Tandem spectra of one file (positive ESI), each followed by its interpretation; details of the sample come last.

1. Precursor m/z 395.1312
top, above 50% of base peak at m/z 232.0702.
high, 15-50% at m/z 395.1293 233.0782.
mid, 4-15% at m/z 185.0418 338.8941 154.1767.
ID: Not annotated. Elutes at 1.3 min.

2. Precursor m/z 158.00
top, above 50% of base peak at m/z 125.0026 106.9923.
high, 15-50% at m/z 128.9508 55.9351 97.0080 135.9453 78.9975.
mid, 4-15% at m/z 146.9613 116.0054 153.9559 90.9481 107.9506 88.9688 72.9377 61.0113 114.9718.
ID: Reads as inorganic or metal-containing ion. Elutes at 1.3 min.

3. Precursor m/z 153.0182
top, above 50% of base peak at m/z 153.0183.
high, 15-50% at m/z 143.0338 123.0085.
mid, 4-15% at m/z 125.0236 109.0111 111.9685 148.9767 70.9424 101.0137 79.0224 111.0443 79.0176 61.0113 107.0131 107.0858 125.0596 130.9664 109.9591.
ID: Low-mass fragments fit 125.0236 C6H5O3+, 79.0176 C5H3O+. Elutes at 1.4 min.

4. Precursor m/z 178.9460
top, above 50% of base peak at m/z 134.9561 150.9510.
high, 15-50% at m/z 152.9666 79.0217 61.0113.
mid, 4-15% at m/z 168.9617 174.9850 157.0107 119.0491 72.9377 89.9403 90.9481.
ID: Reads as inorganic or metal-containing ion. Elutes at 1.4 min.

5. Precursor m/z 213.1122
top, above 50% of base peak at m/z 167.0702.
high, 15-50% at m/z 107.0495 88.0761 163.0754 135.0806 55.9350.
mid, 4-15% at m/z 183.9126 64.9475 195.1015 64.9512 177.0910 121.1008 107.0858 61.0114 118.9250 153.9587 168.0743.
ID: Low-mass fragments fit 135.0806 C9H11O+, 107.0858 C8H11+, 107.0495 C7H7O+, 88.0761 C4H10NO+. Elutes at 1.4 min.

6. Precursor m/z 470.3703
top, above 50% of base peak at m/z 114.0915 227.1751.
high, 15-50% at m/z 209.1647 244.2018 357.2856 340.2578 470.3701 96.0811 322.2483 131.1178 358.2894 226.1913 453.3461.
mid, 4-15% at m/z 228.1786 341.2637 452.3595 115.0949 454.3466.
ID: Low-mass fragments fit 131.1178 C6H15N2O+, 114.0915 C6H12NO+, 96.0811 C6H10N+. Elutes at 1.4 min.

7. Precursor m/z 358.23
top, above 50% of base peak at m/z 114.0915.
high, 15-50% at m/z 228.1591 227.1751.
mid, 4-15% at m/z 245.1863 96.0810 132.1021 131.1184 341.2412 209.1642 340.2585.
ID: Low-mass fragments fit 132.1021 C6H14NO2+, 131.1184 C6H15N2O+, 114.0915 C6H12NO+, 96.0810 C6H10N+. Elutes at 1.4 min.

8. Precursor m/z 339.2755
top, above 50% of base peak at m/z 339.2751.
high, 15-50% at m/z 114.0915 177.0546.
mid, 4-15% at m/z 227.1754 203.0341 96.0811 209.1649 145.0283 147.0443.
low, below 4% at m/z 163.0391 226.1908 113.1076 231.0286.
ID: Low-mass fragments fit 114.0915 C6H12NO+, 113.1076 C6H13N2+, 96.0811 C6H10N+. Elutes at 1.4 min.

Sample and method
Source: Euphorbiaceae
Instrument: Q-Exactive Plus
Preparation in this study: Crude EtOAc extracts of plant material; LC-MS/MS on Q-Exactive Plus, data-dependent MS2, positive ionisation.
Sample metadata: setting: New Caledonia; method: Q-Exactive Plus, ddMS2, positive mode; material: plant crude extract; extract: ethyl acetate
Study: New Caledonian Euphorbiaceae part2
